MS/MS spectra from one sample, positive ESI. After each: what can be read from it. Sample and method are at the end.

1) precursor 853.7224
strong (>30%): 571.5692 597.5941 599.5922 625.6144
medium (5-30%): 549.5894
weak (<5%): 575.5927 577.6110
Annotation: Composition C53H98NaO6+; not identified further. A better scan would help confirm this. Eluted at 70.5 min.

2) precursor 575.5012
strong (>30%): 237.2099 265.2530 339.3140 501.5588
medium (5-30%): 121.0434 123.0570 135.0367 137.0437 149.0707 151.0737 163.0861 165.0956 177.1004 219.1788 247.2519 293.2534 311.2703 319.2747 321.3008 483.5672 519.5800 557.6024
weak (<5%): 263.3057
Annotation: Tentative composition C37H67O4+. A better scan would help confirm this. Eluted at 70.5 min.

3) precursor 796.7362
strong (>30%): 523.5434 [C35H71O2+] 551.5990
medium (5-30%): 495.5258 579.6044
Annotation: Tentative composition C49H98NO6+. Eluted at 70.6 min.

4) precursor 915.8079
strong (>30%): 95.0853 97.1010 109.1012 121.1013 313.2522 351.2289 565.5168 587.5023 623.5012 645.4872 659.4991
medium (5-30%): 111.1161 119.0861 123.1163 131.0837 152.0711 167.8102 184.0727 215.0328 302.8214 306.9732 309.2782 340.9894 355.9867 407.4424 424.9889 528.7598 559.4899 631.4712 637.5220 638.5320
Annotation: Tentative composition C57H107N2O6+. This ion alone may not settle the call. Eluted at 70.6 min.

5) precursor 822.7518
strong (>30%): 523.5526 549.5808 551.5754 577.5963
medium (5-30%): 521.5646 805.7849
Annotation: Tentative composition C51H100NO6+. A better scan would help confirm this. Eluted at 70.7 min.

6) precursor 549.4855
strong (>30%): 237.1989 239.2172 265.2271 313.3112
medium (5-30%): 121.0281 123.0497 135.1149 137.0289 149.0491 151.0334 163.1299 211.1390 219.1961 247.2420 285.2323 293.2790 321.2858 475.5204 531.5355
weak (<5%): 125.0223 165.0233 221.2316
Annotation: Tentative composition C35H65O4+. Eluted at 70.7 min.

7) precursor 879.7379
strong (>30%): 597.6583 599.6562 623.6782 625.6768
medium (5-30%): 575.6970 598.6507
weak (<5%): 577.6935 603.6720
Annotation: Composition C55H100NaO6+; not identified further. A better scan would help confirm this. Eluted at 70.7 min.

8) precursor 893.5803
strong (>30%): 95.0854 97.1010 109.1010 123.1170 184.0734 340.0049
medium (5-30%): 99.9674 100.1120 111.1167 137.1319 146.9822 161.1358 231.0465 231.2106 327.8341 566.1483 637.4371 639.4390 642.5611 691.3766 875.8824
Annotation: Small ions: 123.1170 C9H15+, 111.1167 C8H15+, 109.1010 C8H13+, 100.1120 C6H14N+, 97.1010 C7H13+, 95.0854 C7H11+. Eluted at 70.7 min.

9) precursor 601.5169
strong (>30%): 95.0855 [C7H11+] 601.5202 [C39H69O4+ precursor]
medium (5-30%): 93.0697 [C7H9+] 97.1011 [C7H13+] 107.0856 [C8H11+] 109.1012 [C8H13+] 111.1169 [C8H15+] 121.1014 [C9H13+] 123.1170 [C9H15+] 133.1015 [C10H13+] 135.1171 [C10H15+] 137.1328 [C10H17+] 149.1328 [C11H17+] 161.1327 [C12H17+] 163.1485 [C12H19+] 263.2375 [C18H31O+] 265.2530 [C18H33O+] 289.2532 [C20H33O+] 545.4942 [C36H65O3+ (C3H4O lost)]
weak (<5%): 91.0540 [C7H7+] 105.0700 [C8H9+] 111.0806 [C7H11O+] 119.0857 [C9H11+] 139.1122 [C9H15O+] 147.1171 [C11H15+] 151.1484 [C11H19+] 153.1278 [C10H17O+] 165.1640 [C12H21+] 175.1485 [C13H19+] 177.1641 [C13H21+] 189.1640 [C14H21+] 239.2370 [C16H31O+] 245.2269 [C18H29+] 247.2425 [C18H31+] 339.2899 [C21H39O3+] 527.4827 [C36H63O2+ (C3H6O2 lost)]
Annotation: C39H69O4+; most likely C39H70O5 as [M+H-H2O]+. No structure assigned. Eluted at 70.8 min.

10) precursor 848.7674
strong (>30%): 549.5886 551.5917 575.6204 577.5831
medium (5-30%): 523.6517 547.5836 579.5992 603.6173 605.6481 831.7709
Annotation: Tentative composition C53H102NO6+. A better scan would help confirm this. Eluted at 70.8 min.

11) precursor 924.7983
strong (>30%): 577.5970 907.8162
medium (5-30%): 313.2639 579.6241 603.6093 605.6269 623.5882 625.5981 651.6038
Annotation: Tentative composition C59H106NO6+. Eluted at 70.8 min.

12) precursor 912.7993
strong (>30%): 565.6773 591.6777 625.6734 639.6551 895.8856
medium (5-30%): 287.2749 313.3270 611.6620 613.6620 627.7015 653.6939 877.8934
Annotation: Tentative composition C58H106NO6+. Eluted at 70.9 min.

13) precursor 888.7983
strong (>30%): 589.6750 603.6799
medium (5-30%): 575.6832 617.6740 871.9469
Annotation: Composition C56H106NO6+; not identified further. A better scan would help confirm this. Eluted at 70.9 min.

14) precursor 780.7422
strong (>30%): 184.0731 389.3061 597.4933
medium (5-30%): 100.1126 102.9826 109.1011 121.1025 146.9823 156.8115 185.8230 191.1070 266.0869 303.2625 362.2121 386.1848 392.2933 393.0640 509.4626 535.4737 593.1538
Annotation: Small ions: 109.1011 C8H13+, 100.1126 C6H14N+. Eluted at 71.0 min.

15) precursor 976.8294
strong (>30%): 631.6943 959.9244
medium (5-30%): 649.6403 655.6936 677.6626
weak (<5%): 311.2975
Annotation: Tentative composition C63H110NO6+. A better scan would help confirm this. Eluted at 71.0 min.

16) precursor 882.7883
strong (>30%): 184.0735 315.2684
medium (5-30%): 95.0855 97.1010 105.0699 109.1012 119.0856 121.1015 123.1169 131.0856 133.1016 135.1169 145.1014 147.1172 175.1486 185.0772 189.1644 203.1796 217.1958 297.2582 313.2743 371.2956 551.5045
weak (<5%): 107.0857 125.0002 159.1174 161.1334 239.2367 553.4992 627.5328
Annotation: Small ions: 147.1172 C11H15+, 145.1014 C11H13+, 135.1169 C10H15+, 133.1016 C10H13+, 131.0856 C10H11+, 123.1169 C9H15+, 121.1015 C9H13+, 119.0856 C9H11+, 109.1012 C8H13+, 105.0699 C8H9+, 97.1010 C7H13+, 95.0855 C7H11+. Eluted at 71.0 min.

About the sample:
Species: Homo sapiens
Acquired on: LTQ Orbitrap Velos
Treatment: mock infection
Material: Calu-3 2B4 cells
Method: lipidomics, positive mode
Time: 12 hours
Study: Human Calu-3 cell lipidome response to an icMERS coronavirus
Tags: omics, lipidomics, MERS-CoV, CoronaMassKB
